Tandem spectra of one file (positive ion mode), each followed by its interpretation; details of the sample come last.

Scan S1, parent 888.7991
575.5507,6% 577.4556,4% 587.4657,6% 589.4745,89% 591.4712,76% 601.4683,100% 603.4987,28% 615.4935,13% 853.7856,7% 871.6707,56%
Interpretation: Composition C56H106NO6+; not identified further. This scan alone may not settle the call. Much of the strong signal is not assigned to this ion. RT = 28.0 min

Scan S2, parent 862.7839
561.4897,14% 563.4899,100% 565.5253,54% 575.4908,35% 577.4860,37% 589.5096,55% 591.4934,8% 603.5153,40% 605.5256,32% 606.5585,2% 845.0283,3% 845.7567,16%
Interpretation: Composition C54H104NO6+; not identified further. This scan alone may not settle the call. RT = 28.0 min

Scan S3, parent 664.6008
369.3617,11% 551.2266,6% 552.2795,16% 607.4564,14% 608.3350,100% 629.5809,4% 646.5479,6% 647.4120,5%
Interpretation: Best ion formula, uncertain: C45H78NO2+. This scan alone may not settle the call. Much of the strong signal is not assigned to this ion. RT = 28.0 min

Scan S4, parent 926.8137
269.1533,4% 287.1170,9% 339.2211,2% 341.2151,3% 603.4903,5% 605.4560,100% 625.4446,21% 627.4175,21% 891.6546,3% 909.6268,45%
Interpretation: Best ion formula, uncertain: C59H108NO6+. This scan alone may not settle the call. Much of the strong signal is not assigned to this ion. RT = 28.0 min

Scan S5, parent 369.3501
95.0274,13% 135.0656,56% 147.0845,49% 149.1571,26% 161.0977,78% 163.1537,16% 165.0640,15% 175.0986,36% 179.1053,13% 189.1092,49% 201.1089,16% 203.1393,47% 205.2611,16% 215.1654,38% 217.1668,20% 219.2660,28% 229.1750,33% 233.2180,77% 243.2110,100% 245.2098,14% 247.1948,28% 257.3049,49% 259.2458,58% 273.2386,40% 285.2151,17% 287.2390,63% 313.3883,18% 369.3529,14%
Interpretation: Best ion formula, uncertain: C27H45+. This scan alone may not settle the call. Much of the strong signal is not assigned to this ion. RT = 28.0 min

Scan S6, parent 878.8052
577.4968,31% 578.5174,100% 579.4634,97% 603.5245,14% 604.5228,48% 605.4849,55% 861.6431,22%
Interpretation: Best ion formula, uncertain: C55H106NO6+. What was isolated is the M+2 isotope of that ion. RT = 28.0 min

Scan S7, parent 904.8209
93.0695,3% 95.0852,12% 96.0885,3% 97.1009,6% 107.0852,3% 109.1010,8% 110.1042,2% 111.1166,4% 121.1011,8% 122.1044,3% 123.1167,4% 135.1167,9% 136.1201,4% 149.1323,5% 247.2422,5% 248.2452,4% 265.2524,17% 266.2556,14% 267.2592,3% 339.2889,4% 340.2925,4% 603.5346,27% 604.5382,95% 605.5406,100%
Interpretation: Composition C57H108NO6+; not identified further. What was isolated is the M+2 isotope of that ion. RT = 28.0 min

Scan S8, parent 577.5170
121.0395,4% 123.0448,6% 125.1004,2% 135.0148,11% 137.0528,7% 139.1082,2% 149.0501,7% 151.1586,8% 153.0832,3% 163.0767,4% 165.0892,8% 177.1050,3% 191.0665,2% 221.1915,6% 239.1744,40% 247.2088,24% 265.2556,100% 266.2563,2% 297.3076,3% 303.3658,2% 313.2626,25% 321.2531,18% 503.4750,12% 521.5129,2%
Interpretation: Best ion formula, uncertain: C37H69O4+. This scan alone may not settle the call. Much of the strong signal is not assigned to this ion. RT = 28.1 min

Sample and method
Sample origin: Homo sapiens
Instrument: LTQ Velos ETD
Clinical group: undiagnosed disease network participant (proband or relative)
Material: blood plasma
Method: LC-MS/MS lipidomics positive mode
Title: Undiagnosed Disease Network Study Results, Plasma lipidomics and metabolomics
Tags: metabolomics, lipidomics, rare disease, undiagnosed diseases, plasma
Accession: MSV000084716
